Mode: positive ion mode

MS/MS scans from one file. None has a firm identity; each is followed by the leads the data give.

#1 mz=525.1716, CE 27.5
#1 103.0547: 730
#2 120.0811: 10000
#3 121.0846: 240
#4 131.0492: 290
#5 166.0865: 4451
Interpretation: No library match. Formula: undetermined. Small ions: 120.0811 C8H10N+, 103.0547 C8H7+. Commonly read as 120.0811 (phenylalanine immonium), though other structures fit.

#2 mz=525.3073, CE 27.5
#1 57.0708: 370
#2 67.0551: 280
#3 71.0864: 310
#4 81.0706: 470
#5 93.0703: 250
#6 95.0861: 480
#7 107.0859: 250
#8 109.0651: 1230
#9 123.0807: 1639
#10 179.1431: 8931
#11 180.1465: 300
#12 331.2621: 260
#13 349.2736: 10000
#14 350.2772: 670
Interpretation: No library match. Tentative formulas, best first: C29H41N4O5+ 0.38. Small ions: 123.0807 C8H11O+, 109.0651 C7H9O+.

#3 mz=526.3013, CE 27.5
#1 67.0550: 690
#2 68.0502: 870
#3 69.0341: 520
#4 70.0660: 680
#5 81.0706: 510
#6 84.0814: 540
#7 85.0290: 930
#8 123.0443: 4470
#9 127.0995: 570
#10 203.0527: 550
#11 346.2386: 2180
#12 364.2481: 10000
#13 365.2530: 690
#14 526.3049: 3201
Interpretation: Likely formula C27H43NO9 ([M+H]+, ion C27H44NO9+).
Assigned peaks: 67.0550 = C5H7+; 68.0502 = C4H6N+; 69.0341 = C4H5O+; 70.0660 = C4H8N+; 81.0706 = C6H9+; 84.0814 = C5H10N+; 85.0290 = C4H5O2+; 123.0443 = C7H7O2+; 346.2386 = C21H32NO3+ (loss of C6H12O6); 364.2481 = C21H34NO4+ (loss of C6H10O5); 526.3049 = precursor

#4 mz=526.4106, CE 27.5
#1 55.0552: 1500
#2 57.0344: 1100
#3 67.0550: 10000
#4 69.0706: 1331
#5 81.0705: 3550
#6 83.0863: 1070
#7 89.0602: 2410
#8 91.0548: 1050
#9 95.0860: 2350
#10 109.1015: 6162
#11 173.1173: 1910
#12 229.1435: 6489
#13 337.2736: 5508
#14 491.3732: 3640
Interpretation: Ion formula probably C30H56NO6+.
Assigned peaks: 55.0552 = C4H7+; 57.0344 = C3H5O+; 67.0550 = C5H7+; 69.0706 = C5H9+; 81.0705 = C6H9+; 83.0863 = C6H11+; 91.0548 = C7H7+; 95.0860 = C7H11+; 109.1015 = C8H13+; 173.1173 = C9H17O3+; 229.1435 = C12H21O4+; 337.2736 = C21H37O3+ (loss of C9H19NO3); 491.3732 = C30H51O5+ (loss of H2O + NH3)

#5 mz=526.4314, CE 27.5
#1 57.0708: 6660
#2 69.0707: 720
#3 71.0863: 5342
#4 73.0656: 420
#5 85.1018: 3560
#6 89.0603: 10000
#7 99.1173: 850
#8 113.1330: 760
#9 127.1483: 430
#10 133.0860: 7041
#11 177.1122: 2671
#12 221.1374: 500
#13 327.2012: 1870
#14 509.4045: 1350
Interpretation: [M+NH4]+ of C27H56O8; a weak lead is CCCCCCCCCCCCCOCCOCCOCCOCCOCCOCCOCCO or something close to it. Likely class: Organooxygen compounds.
Assigned peaks: 57.0708 = C4H9+; 69.0707 = C5H9+; 71.0863 = C5H11+; 73.0656 = C4H9O+; 85.1018 = C6H13+; 99.1173 = C7H15+; 113.1330 = C8H17+; 127.1483 = C9H19+; 327.2012 = C14H31O8+ (loss of C13H29N); 509.4045 = C27H57O8+ (loss of NH3)
Candidates for C27H56O8 [M+NH4]+, with the chance of each: CCCCCCCCCCCCCOCCOCCOCCOCCOCCOCCOCCO (68%); CC(C)CCCCCCCCCCOCCOCCOCCOCCOCCOCCOCCO (4%); none of these (28%)

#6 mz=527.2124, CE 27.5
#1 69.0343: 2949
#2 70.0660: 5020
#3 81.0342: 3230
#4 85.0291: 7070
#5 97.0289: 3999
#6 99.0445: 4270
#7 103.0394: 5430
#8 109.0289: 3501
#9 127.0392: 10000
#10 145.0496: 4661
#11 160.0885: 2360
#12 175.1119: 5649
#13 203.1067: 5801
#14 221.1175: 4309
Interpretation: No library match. Formula: undetermined. Losses from the precursor: C12H20O10 to 203.1067. Small ions: 145.0496 C6H9O4+, 127.0392 C6H7O3+, 109.0289 C6H5O2+, 103.0394 C4H7O3+, 99.0445 C5H7O2+, 97.0289 C5H5O2+, 85.0291 C4H5O2+, 81.0342 C5H5O+.

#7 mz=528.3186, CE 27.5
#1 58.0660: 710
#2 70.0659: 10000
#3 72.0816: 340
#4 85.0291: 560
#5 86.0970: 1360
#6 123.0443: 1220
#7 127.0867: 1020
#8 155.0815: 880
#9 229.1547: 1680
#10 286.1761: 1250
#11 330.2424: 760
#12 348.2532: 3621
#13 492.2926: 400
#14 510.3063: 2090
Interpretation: Ion formula probably C28H42N5O5+.
Assigned peaks: 58.0660 = C3H8N+; 70.0659 = C4H8N+; 85.0291 = C4H5O2+; 86.0970 = C5H12N+; 123.0443 = C7H7O2+; 127.0867 = C6H11N2O+; 155.0815 = C7H11N2O2+; 229.1547 = C11H21N2O3+; 286.1761 = C13H24N3O4+; 348.2532 = C21H34NO3+ (loss of C7H8N4O2)

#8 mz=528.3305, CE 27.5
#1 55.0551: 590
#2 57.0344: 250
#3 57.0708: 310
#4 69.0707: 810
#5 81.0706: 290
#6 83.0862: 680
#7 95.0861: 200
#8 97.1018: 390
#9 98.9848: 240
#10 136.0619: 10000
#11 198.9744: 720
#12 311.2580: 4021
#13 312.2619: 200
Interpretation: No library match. Formula: undetermined. Small ions: 136.0619 C5H6N5+, 83.0862 C6H11+. Commonly read as 136.0619 (protonated adenine), though other structures fit.

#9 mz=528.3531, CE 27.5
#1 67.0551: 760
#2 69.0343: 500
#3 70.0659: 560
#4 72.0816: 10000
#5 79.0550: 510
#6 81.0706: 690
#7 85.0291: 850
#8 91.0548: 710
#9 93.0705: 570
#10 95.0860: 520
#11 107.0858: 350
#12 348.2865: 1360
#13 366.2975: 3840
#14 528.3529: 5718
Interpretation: Ion formula probably C28H50NO8+.
Assigned peaks: 67.0551 = C5H7+; 69.0343 = C4H5O+; 70.0659 = C4H8N+; 72.0816 = C4H10N+; 79.0550 = C6H7+; 81.0706 = C6H9+; 85.0291 = C4H5O2+; 91.0548 = C7H7+; 93.0705 = C7H9+; 95.0860 = C7H11+; 528.3529 = precursor

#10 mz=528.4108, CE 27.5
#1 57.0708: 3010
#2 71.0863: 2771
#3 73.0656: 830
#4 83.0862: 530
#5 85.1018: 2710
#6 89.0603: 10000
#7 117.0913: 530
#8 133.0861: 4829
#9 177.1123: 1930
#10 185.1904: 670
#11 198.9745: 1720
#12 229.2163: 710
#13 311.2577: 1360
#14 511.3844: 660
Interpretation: Likely CCCCCCCCCCOCCOCCOCCOCCOCCOCCOCCOCCO or a close isomer (C26H54O9, [M+NH4]+). Likely class: Organooxygen compounds.
Assigned peaks: 57.0708 = C4H9+; 71.0863 = C5H11+; 73.0656 = C4H9O+; 83.0862 = C6H11+; 85.1018 = C6H13+; 89.0603 = C4H9O2+; 117.0913 = C6H13O2+; 133.0861 = C6H13O3+; 177.1123 = C8H17O4+; 185.1904 = C12H25O+; 229.2163 = C14H29O2+; 511.3844 = C26H55O9+ (loss of NH3)
Candidates for C26H54O9 [M+NH4]+, with the chance of each: CCCCCCCCCCOCCOCCOCCOCCOCCOCCOCCOCCO (70%); none of these (30%)

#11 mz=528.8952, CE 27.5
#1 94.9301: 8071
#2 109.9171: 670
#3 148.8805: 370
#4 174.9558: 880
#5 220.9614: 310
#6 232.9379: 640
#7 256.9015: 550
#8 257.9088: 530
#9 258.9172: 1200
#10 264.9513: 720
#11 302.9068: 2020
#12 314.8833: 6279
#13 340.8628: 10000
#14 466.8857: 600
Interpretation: Reads as inorganic or metal-containing ion.

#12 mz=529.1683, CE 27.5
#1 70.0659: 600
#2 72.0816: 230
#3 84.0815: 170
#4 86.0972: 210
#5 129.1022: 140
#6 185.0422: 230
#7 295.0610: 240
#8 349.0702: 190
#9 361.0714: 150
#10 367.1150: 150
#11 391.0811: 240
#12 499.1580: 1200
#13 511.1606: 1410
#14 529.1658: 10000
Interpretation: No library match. Formula: undetermined. Losses from the precursor: CH2O to 499.1580, C6H10O5 to 367.1150. Small ions: 129.1022 C6H13N2O+, 84.0815 C5H10N+.

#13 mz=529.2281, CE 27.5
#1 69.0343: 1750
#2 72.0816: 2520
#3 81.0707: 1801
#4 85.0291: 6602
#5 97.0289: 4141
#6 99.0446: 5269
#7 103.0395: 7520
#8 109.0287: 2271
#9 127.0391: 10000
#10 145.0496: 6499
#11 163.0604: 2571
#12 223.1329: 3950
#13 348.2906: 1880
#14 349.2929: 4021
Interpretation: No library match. Formula: undetermined. Small ions: 163.0604 C6H11O5+, 145.0496 C6H9O4+, 127.0391 C6H7O3+, 109.0287 C6H5O2+, 103.0395 C4H7O3+, 99.0446 C5H7O2+, 97.0289 C5H5O2+, 85.0291 C4H5O2+. Commonly read as 163.0604 (hexose oxonium), though other structures fit.

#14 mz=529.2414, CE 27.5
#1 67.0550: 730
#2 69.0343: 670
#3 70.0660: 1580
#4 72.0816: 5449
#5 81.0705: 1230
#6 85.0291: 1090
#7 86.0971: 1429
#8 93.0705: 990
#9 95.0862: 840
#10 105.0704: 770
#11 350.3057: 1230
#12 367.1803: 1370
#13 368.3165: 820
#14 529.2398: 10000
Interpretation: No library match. Formula: undetermined. Small ions: 105.0704 C8H9+, 95.0862 C7H11+, 93.0705 C7H9+, 86.0971 C5H12N+, 85.0291 C4H5O2+, 81.0705 C6H9+. Commonly read as 86.0971 (leucine or isoleucine immonium), though other structures fit.

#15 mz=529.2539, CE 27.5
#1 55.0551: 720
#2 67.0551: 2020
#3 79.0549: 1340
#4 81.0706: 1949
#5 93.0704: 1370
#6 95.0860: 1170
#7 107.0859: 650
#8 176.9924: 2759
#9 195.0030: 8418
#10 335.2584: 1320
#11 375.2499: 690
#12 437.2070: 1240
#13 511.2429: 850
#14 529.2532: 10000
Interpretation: Likely the lipid LPG 18:3 (C24H43O9P, [M+Na]+).
Assigned peaks: 55.0551 = C4H7+; 67.0551 = C5H7+; 79.0549 = C6H7+; 81.0706 = C6H9+; 93.0704 = C7H9+; 95.0860 = C7H11+; 107.0859 = C8H11+; 176.9924 = C3H7NaO5P+; 195.0030 = C3H9NaO6P+; 335.2584 = C21H35O3+ (loss of C3H8NaO6P); 437.2070 = C21H35NaO6P+ (loss of C3H8O3); 511.2429 = C24H41NaO8P+ (loss of H2O); 529.2532 = precursor

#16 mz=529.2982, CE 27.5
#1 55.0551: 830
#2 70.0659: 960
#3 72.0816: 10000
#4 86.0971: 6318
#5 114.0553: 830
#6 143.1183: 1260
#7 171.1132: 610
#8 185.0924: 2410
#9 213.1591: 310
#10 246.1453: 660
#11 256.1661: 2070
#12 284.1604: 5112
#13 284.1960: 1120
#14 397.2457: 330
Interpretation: Ion formula probably C23H41N6O8+.
Assigned peaks: 55.0551 = C4H7+; 70.0659 = C4H8N+; 72.0816 = C4H10N+; 86.0971 = C5H12N+; 114.0553 = C5H8NO2+; 143.1183 = C7H15N2O+; 171.1132 = C8H15N2O2+; 185.0924 = C8H13N2O3+; 246.1453 = C10H20N3O4+; 256.1661 = C12H22N3O3+; 284.1604 = C13H22N3O4+; 284.1960 = C12H24N6O2+•

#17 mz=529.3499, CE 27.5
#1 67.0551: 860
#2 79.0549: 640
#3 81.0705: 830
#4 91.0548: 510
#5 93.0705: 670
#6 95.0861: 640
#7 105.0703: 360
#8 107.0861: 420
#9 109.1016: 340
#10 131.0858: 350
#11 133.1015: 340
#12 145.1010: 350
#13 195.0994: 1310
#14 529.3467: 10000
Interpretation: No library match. Formula: undetermined. Small ions: 145.1010 C11H13+, 133.1015 C10H13+, 131.0858 C10H11+, 109.1016 C8H13+, 107.0861 C8H11+, 105.0703 C8H9+, 95.0861 C7H11+, 93.0705 C7H9+, 91.0548 C7H7+, 81.0705 C6H9+, 79.0549 C6H7+. Commonly read as 91.0548 (benzyl or tropylium), though other structures fit.

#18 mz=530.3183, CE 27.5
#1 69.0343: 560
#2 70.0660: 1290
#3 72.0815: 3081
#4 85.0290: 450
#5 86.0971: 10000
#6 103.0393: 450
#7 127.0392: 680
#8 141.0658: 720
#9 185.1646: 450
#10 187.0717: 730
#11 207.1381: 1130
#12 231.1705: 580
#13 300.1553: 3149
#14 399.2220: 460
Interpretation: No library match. Formula: undetermined. Small ions: 141.0658 C6H9N2O2+, 127.0392 C6H7O3+, 86.0971 C5H12N+. Commonly read as 86.0971 (leucine or isoleucine immonium), though other structures fit.

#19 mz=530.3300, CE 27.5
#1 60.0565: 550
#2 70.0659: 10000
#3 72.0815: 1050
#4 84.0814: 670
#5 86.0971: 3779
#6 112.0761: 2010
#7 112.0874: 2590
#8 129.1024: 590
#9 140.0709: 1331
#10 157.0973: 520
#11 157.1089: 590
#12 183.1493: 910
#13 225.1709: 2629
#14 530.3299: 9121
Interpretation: Ion formula probably C23H44N7O7+.
Assigned peaks: 70.0659 = C4H8N+; 72.0815 = C4H10N+; 84.0814 = C5H10N+; 86.0971 = C5H12N+; 112.0761 = C6H10NO+; 112.0874 = C5H10N3+; 129.1024 = C6H13N2O+; 140.0709 = C7H10NO2+; 157.0973 = C7H13N2O2+; 157.1089 = C6H13N4O+; 183.1493 = C10H19N2O+; 225.1709 = C11H21N4O+; 530.3299 = precursor

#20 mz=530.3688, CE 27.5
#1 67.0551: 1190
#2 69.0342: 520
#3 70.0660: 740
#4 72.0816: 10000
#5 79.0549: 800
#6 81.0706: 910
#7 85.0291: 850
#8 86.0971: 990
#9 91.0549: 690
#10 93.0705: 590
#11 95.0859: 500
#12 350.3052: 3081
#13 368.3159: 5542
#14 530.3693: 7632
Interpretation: Likely formula C28H51NO8 ([M+H]+, ion C28H52NO8+).
Assigned peaks: 67.0551 = C5H7+; 69.0342 = C4H5O+; 70.0660 = C4H8N+; 72.0816 = C4H10N+; 79.0549 = C6H7+; 81.0706 = C6H9+; 85.0291 = C4H5O2+; 86.0971 = C5H12N+; 91.0549 = C7H7+; 93.0705 = C7H9+; 95.0859 = C7H11+; 350.3052 = C22H40NO2+ (loss of C6H12O6); 368.3159 = C22H42NO3+ (loss of C6H10O5); 530.3693 = precursor

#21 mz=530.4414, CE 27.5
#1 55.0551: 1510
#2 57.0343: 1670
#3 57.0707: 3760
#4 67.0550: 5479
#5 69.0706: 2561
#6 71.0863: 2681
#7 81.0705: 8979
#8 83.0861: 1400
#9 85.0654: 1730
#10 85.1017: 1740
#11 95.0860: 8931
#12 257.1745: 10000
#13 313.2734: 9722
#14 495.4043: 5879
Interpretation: Ion formula probably C30H60NO6+.
Assigned peaks: 55.0551 = C4H7+; 57.0343 = C3H5O+; 57.0707 = C4H9+; 67.0550 = C5H7+; 69.0706 = C5H9+; 71.0863 = C5H11+; 81.0705 = C6H9+; 83.0861 = C6H11+; 85.0654 = C5H9O+; 85.1017 = C6H13+; 95.0860 = C7H11+; 257.1745 = C14H25O4+; 495.4043 = C30H55O5+ (loss of H2O + NH3)

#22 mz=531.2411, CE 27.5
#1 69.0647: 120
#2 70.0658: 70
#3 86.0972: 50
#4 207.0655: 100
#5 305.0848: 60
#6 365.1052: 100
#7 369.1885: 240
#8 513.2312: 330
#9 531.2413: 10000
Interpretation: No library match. Formula: undetermined. Losses from the precursor: H2O to 513.2312, C6H10O5 to 369.1885. Small ions: 70.0658 C4H8N+. Commonly read as 70.0658 (proline immonium), though other structures fit.

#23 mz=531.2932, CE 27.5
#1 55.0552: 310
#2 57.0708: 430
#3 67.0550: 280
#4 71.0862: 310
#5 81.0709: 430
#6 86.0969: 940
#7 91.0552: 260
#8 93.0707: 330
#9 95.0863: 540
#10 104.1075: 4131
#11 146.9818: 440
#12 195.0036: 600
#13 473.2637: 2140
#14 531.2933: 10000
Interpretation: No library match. Formula: undetermined. Small ions: 104.1075 C5H14NO+, 86.0969 C5H12N+, 71.0862 C5H11+. Commonly read as 104.1075 (choline), 86.0969 (leucine or isoleucine immonium), though other structures fit.

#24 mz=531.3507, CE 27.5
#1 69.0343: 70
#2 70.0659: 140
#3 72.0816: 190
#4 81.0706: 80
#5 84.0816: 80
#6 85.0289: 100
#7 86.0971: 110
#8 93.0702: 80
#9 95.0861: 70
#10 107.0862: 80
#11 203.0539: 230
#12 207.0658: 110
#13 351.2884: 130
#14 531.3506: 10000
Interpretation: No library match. Formula: undetermined. Losses from the precursor: C6H12O6 to 351.2884. Small ions: 107.0862 C8H11+, 95.0861 C7H11+, 93.0702 C7H9+, 86.0971 C5H12N+, 85.0289 C4H5O2+. Commonly read as 86.0971 (leucine or isoleucine immonium), though other structures fit.

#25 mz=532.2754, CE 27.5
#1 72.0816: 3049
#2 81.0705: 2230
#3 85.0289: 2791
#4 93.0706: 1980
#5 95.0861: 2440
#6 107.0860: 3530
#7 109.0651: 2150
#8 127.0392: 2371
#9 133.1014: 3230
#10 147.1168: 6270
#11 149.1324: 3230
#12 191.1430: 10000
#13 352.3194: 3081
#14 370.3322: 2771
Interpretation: Ion formula probably C25H42NO11+.
Assigned peaks: 81.0705 = C6H9+; 85.0289 = C4H5O2+; 93.0706 = C7H9+; 95.0861 = C7H11+; 107.0860 = C8H11+; 109.0651 = C7H9O+; 127.0392 = C6H7O3+; 133.1014 = C10H13+; 147.1168 = C11H15+; 149.1324 = C11H17+; 191.1430 = C13H19O+

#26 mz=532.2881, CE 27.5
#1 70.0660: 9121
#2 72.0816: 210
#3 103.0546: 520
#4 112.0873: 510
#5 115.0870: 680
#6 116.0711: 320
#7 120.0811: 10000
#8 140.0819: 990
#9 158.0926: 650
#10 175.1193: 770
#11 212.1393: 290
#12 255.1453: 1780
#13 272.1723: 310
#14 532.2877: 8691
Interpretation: Ion formula probably C25H38N7O6+.
Assigned peaks: 70.0660 = C4H8N+; 103.0546 = C8H7+; 112.0873 = C5H10N3+; 115.0870 = C5H11N2O+; 120.0811 = C8H10N+; 140.0819 = C6H10N3O+; 158.0926 = C6H12N3O2+; 175.1193 = C6H15N4O2+; 255.1453 = C11H19N4O3+; 532.2877 = precursor

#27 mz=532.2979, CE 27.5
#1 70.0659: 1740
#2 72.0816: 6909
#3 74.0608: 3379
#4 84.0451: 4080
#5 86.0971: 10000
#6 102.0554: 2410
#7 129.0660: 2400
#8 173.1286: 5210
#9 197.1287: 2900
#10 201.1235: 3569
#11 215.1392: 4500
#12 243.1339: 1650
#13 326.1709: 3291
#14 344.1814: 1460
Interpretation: Ion formula probably C23H42N5O9+.
Assigned peaks: 70.0659 = C4H8N+; 72.0816 = C4H10N+; 74.0608 = C3H8NO+; 84.0451 = C4H6NO+; 86.0971 = C5H12N+; 102.0554 = C4H8NO2+; 129.0660 = C5H9N2O2+; 173.1286 = C8H17N2O2+; 197.1287 = C10H17N2O2+; 201.1235 = C9H17N2O3+; 215.1392 = C10H19N2O3+; 243.1339 = C11H19N2O4+; 326.1709 = C15H24N3O5+; 344.1814 = C15H26N3O6+ (loss of C8H16N2O3)

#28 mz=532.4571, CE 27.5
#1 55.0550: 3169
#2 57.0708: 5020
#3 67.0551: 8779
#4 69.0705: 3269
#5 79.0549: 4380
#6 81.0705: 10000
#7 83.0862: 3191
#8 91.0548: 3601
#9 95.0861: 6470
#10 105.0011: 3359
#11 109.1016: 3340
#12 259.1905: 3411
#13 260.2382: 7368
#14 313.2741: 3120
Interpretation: Ion formula probably C30H62NO6+.
Assigned peaks: 55.0550 = C4H7+; 57.0708 = C4H9+; 67.0551 = C5H7+; 69.0705 = C5H9+; 79.0549 = C6H7+; 81.0705 = C6H9+; 83.0862 = C6H11+; 91.0548 = C7H7+; 95.0861 = C7H11+; 109.1016 = C8H13+; 259.1905 = C14H27O4+; 260.2382 = C18H30N+; 313.2741 = C19H37O3+

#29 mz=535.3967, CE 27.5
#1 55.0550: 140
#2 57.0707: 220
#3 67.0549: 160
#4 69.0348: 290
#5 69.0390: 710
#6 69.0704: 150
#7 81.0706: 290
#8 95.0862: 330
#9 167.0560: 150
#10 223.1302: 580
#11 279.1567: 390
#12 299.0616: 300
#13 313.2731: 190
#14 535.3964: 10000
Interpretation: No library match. Formula: undetermined. Small ions: 95.0862 C7H11+, 69.0704 C5H9+.
